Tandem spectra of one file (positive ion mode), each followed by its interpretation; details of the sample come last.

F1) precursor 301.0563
97.028; 29 "C5H5O2+"
107.049; 35 "C7H7O+"
125.023; 56 "C6H5O3+"
149.024; 27
153.018; 54 "C7H5O4+"
163.039; 61 "C9H7O3+"
191.034; 56 "C10H7O4+"
195.029; 39 "C9H7O5+"
237.040; 100 "C11H9O6+ loss of CH2O2 + H2O"
247.024; 50 "C12H7O6+ loss of 3 H2O"
What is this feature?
Likely formula C12H12O9 ([M+H]+, ion C12H13O9+). RT = 60 s

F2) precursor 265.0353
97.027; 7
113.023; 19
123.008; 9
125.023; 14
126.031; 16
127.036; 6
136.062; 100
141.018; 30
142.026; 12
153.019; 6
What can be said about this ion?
Tentative composition C12H9O7+. Some main peaks are unassigned, so the spectrum may be mixed. RT = 64 s

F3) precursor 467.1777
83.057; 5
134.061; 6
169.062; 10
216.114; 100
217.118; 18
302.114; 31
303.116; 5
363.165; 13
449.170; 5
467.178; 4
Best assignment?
Ranked ion formulas (unconfirmed): C23H28N2NaO7+, score 0.13. RT = 197 s

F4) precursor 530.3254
91.054; 11 "C7H7+"
93.068; 7
107.084; 6
119.086; 6 "C9H11+"
133.102; 9
195.005; 7
389.305; 100
390.309; 28
391.312; 5
527.411; 8
Identity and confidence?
Tentative composition C25H50NNaO7P+. A better scan would help confirm this. RT = 399 s

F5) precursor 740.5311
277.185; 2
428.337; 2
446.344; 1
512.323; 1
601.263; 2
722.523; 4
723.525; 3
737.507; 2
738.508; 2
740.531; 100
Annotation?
Tentative composition C41H74NO10+. RT = 433 s

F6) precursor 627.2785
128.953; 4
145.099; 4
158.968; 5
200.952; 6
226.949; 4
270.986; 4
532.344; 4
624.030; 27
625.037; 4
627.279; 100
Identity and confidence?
Tentative composition C32H44NaO11+. RT = 447 s

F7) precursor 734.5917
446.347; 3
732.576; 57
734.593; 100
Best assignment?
Ranked ion formulas (unconfirmed): C42H81NNaO7+, score 0.16. RT = 555 s

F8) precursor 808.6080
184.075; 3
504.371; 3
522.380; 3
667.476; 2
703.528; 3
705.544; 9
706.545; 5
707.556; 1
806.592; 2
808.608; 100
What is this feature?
No confident match or formula. RT = 575 s

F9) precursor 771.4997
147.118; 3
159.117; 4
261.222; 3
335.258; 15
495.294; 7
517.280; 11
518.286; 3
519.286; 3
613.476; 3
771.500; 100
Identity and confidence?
Small ions: 159.117 C12H15+. RT = 583 s

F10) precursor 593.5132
109.099; 11
123.116; 7 "C9H15+"
239.238; 8
245.226; 7 "C18H29+"
263.236; 13 "C18H31O+"
313.274; 100 "C19H37O3+"
314.277; 22
337.275; 75 "C21H37O3+"
338.280; 12
575.505; 18 "C37H67O4+ loss of H2O"
Best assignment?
Tentative composition C37H69O5+. RT = 646 s

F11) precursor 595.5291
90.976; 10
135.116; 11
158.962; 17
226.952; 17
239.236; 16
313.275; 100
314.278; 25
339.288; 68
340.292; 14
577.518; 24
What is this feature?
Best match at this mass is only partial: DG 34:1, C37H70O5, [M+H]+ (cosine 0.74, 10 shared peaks). Ranked ion formulas (unconfirmed): C37H71O5+, score 0.95. The first would be C37H70O5 as [M+H]+. If C37H71O5+: fragment formulas: 577.518 C37H69O4+, 339.288 C21H39O3+, 313.275 C19H37O3+, 239.236 C16H31O+, 135.116 C10H15+. Neutral losses: H2O to 577.518. RT = 673 s

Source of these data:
Organism or sample type: Kyphosus sandwicensis
MS platform: maXis
Preparation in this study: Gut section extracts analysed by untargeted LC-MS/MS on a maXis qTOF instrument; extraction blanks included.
Study design: Untargeted metabolomics of gut sections from Kyphosus fish fed monodiets of seaweeds (Sargassum, Gracilaria or a mixture) in captivity, compared with wild-caught fish. The design compares diets and gut sections.
Setting: farmed
Treatment: Sargassum diet
Material: stomach
Dataset: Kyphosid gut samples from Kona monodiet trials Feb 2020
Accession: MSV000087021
